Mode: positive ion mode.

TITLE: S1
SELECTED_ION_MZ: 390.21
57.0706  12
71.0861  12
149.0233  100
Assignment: Small ions: 71.0861 C5H11+. No confident formula. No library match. Observed at 1.1 min.

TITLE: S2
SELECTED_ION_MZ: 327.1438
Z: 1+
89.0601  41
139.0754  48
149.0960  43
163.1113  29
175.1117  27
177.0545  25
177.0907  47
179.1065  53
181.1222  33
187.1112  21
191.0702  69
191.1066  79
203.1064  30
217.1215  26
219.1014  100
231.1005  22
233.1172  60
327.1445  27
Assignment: Small ions: 149.0960 C10H13O+, 89.0601 C4H9O2+. No confident formula. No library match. Observed at 1.3 min.

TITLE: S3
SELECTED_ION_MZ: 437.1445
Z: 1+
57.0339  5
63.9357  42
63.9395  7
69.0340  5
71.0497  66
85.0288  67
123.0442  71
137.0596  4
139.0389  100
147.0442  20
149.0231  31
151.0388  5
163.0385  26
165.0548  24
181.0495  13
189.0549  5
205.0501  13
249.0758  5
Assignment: Small ions: 139.0389 C7H7O3+, 123.0442 C7H7O2+, 85.0288 C4H5O2+, 71.0497 C4H7O+, 57.0339 C3H5O+. No confident formula. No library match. Observed at 1.4 min.

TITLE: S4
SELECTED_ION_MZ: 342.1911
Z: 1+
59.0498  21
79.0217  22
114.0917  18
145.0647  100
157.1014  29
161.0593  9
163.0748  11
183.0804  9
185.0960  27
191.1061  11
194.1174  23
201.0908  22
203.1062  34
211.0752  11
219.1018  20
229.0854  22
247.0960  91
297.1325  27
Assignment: Small ions: 114.0917 C6H12NO+, 59.0498 C3H7O+. No confident formula. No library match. Observed at 1.5 min.

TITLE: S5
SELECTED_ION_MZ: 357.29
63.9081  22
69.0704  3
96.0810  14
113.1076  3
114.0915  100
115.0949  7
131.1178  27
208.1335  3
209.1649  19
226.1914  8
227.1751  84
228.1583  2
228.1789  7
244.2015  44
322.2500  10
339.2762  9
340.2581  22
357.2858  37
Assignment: Small ions: 131.1178 C6H15N2O+, 114.0915 C6H12NO+, 96.0810 C6H10N+. No confident formula. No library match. Observed at 1.7 min.

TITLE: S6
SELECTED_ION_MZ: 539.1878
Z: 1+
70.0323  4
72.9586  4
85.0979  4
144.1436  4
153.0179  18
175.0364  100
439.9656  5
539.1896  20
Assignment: No confident formula. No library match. Observed at 1.8 min.

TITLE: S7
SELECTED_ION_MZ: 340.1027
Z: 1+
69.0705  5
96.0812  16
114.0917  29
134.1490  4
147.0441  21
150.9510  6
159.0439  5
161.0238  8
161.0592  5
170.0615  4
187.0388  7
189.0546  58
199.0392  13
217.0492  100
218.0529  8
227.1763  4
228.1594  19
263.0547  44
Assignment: Small ions: 114.0917 C6H12NO+, 96.0812 C6H10N+. No confident formula. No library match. Observed at 1.8 min.

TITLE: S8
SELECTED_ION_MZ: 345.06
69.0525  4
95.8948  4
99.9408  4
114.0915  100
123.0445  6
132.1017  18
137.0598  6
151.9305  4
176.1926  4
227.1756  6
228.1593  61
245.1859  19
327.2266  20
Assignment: Small ions: 132.1017 C6H14NO2+, 123.0445 C7H7O2+, 114.0915 C6H12NO+. No confident formula. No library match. Observed at 1.8 min.

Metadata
Source: Euphorbiaceae
MS platform: Q-Exactive Plus
Preparation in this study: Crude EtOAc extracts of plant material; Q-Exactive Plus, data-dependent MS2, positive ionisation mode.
Material: plant crude extract
Setting: New Caledonia
Method: Q-Exactive Plus, ddMS2, positive mode
Extract: ethyl acetate
Data set: New Caledonian Euphorbiaceae part1
Keywords: euphorbiaceae, new-caledonia
Repository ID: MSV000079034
